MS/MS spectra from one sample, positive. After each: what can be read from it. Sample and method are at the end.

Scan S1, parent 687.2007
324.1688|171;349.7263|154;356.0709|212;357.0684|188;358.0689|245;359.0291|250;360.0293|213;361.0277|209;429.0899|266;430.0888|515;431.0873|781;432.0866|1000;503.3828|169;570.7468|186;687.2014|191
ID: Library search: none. Candidate ion formulas, none certain: C25H40N2O18P+ (84% of fragment height). RT = 344 s Energy setting: 23.

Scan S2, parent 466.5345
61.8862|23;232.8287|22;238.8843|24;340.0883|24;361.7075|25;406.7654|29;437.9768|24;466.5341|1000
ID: Reads as inorganic or metal-containing ion. The spectrum may be mixed. RT = 362 s Energy setting: 23.

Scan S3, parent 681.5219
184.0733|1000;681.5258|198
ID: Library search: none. Candidate ion formulas, none certain: C40H74O6P+ (58% of fragment height). RT = 372 s Energy setting: 23.

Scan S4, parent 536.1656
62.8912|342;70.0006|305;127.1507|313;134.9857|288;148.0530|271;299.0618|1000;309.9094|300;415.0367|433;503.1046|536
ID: Reads as siloxane background ion. This scan alone may not settle the call. RT = 374 s Energy setting: 23.

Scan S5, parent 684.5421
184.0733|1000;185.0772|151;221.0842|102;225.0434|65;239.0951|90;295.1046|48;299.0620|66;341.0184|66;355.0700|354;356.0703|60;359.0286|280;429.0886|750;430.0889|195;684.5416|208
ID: Reads as siloxane background ion. The spectrum may be mixed. RT = 388 s Energy setting: 23.

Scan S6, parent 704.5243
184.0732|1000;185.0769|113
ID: Ion C38H75NO8P+, likely [M+H]+ of C38H74NO8P; structure open. Class: Glycerophospholipids. The spectrum may be mixed. RT = 412 s Energy setting: 23.
Peak assignments: 184.0732 C5H15NO4P+

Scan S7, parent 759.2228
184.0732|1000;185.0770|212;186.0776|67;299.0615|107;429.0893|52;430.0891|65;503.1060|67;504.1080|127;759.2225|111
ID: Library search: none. No formula scored well. The spectrum may be mixed. RT = 413 s Energy setting: 23.

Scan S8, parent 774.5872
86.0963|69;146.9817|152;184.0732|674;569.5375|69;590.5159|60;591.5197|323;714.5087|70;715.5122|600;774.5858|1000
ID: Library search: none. No formula scored well. Neutral losses: C3H9N to 715.5122. RT = 436 s Energy setting: 23.

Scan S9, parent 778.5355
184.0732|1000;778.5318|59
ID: Tentative composition C42H78NNaO8P+. The spectrum may be mixed. RT = 463 s Energy setting: 23.

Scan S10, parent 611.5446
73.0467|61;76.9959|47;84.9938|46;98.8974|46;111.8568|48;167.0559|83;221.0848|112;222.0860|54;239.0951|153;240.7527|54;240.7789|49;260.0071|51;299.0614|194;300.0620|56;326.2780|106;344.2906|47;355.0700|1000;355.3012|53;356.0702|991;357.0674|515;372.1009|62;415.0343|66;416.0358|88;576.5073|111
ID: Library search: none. No formula scored well. Neutral losses: H2O + NH3 to 576.5073. RT = 493 s Energy setting: 23.

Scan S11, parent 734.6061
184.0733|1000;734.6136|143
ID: Probably PC O-33:0, C41H84NO7P, as [M+H]+. RT = 496 s Energy setting: 23.
Peak assignments: 184.0733 C5H15NO4P+; 734.6136 C41H85NO7P+ precursor

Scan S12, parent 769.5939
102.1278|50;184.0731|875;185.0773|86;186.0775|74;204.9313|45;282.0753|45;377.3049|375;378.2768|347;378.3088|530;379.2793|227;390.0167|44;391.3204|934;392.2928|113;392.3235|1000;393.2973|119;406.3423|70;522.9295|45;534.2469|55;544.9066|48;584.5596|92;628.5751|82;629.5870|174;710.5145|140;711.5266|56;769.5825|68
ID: Ion formula C44H83NO7P+; adduct and structure open. Class: Glycerophospholipids. The selected precursor is its M+1 isotope peak. RT = 502 s Energy setting: 23.

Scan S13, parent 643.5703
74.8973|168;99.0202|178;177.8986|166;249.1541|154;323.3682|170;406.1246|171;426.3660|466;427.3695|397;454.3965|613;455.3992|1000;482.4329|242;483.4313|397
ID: Ion formula C38H76NO6+; adduct and structure open. The selected precursor is its M+1 isotope peak. RT = 532 s Energy setting: 23.

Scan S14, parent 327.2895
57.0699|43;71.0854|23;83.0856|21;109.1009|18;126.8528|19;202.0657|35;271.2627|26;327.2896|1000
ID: Tentative composition C20H39O3+. May be an in-source fragment. RT = 538 s Energy setting: 23.
Peak assignments: 57.0699 C4H9+; 71.0854 C5H11+; 83.0856 C6H11+; 109.1009 C8H13+; 271.2627 C17H35O2+ loss of C3H4O; 327.2896 C20H39O3+ precursor

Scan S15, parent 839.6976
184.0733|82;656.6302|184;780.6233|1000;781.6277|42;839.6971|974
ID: Ion C47H97N2NaO6P+, likely [M+Na]+ of C47H97N2O6P; structure open. RT = 540 s Energy setting: 23.
Peak assignments: 656.6302 C42H83NNaO2+; 780.6233 C44H88NNaO6P+ loss of C3H9N; 839.6971 C47H97N2NaO6P+ precursor

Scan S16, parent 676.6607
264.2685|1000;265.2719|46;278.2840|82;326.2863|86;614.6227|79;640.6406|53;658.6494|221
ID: Tentatively the lipid Cer 44:2;O2 (C44H85NO3, [M+H]+). The spectrum may be mixed. RT = 562 s Energy setting: 23.
Peak assignments: 264.2685 C18H34N+; 278.2840 C19H36N+; 614.6227 C42H80NO+ loss of C2H6O2; 640.6406 C44H82NO+ loss of 2 H2O; 658.6494 C44H84NO2+ loss of H2O

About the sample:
Source: Homo sapiens
Instrument: Thermo Orbitrap Exploris 240
Sample: material: cultured fibroblast cells; time: 72 hours post infection; strain: HFF-hTERT fibroblasts; treatment: mock infection; infection status: Uninfected
Data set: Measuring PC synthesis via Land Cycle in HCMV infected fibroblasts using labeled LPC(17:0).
